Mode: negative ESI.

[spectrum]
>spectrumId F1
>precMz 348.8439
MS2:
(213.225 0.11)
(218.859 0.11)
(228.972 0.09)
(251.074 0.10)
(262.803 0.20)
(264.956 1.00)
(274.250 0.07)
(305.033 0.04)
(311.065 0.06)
Reads as inorganic or metal-containing ion. Estimated probability 0.65. RT 10.8 min. Collision energy 35.

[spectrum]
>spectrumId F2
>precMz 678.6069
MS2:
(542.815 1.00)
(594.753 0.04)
Reads as inorganic or metal-containing ion. Estimated probability 0.65. RT 10.9 min. Collision energy 35.

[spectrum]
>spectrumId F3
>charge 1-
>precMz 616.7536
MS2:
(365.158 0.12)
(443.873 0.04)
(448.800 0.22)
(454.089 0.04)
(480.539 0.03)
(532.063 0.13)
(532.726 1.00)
Reads as inorganic or metal-containing ion. Estimated probability 0.65. RT 11.2 min. Collision energy 35.

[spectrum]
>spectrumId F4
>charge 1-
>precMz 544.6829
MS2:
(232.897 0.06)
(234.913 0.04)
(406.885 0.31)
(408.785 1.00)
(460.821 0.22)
Reads as inorganic or metal-containing ion. Estimated probability 0.65. RT 11.0 min. Collision energy 35.

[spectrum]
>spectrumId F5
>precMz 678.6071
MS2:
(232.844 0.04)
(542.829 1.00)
Reads as inorganic or metal-containing ion. Estimated probability 0.65. RT 11.0 min. Collision energy 35.

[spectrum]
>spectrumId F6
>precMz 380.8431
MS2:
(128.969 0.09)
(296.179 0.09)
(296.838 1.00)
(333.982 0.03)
Reads as inorganic or metal-containing ion. Estimated probability 0.65. RT 11.1 min. Collision energy 35.

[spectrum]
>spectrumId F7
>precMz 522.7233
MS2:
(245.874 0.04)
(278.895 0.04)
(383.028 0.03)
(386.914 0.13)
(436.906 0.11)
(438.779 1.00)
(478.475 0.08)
Reads as inorganic or metal-containing ion. Estimated probability 0.65. RT 10.8 min. Collision energy 35.

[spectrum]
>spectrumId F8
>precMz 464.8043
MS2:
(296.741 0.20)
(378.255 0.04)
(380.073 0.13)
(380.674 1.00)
Reads as inorganic or metal-containing ion. Estimated probability 0.65. RT 11.2 min. Collision energy 35.

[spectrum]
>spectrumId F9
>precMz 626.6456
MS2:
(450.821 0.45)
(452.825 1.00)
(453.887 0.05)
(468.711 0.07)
Reads as inorganic or metal-containing ion. Estimated probability 0.65. RT 10.8 min. Collision energy 35.

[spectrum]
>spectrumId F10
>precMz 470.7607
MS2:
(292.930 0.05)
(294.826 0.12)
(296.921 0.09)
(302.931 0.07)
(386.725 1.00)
Reads as inorganic or metal-containing ion. Estimated probability 0.65. RT 10.8 min. Collision energy 35.

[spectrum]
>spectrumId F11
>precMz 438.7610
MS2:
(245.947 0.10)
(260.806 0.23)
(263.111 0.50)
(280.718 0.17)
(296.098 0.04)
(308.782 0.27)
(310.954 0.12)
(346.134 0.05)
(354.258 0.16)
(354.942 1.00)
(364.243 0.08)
Reads as inorganic or metal-containing ion. Estimated probability 0.65. RT 10.9 min. Collision energy 35.

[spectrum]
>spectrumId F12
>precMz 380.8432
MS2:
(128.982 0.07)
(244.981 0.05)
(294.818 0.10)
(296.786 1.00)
Reads as inorganic or metal-containing ion. Estimated probability 0.65. RT 11.1 min. Collision energy 35.

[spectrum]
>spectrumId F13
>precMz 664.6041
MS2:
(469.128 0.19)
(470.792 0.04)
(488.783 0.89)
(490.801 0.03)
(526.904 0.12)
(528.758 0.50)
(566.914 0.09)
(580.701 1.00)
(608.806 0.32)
Reads as inorganic or metal-containing ion. Estimated probability 0.65. RT 11.0 min. Collision energy 35.

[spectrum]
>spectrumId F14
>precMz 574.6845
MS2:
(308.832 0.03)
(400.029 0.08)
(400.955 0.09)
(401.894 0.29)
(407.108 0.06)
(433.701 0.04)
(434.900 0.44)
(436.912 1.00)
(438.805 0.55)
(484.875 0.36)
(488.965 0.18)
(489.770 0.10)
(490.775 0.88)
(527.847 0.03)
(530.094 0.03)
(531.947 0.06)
Reads as inorganic or metal-containing ion. Estimated probability 0.65. RT 10.8 min. Collision energy 35.

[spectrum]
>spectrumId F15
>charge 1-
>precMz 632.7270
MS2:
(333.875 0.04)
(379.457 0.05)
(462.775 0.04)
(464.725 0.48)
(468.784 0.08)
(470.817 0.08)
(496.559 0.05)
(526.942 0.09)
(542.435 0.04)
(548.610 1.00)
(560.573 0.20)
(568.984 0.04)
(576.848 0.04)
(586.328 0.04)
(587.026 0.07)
Reads as inorganic or metal-containing ion. Estimated probability 0.65. RT 11.1 min. Collision energy 35.

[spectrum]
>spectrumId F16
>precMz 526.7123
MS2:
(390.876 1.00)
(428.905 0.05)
Reads as inorganic or metal-containing ion. Estimated probability 0.65. RT 10.9 min. Collision energy 35.

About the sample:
Listed for the study as a whole: Petroselinum crispum, blank sample
Instrument: LTQ-FT (Thermo Fisher Scientific)
Run details: cultivar: Paramount; treatment: cultivation shelf grown; tissue: root; organism: Petroselinum crispum
Study: LC-MS analysis of parsley
Accession: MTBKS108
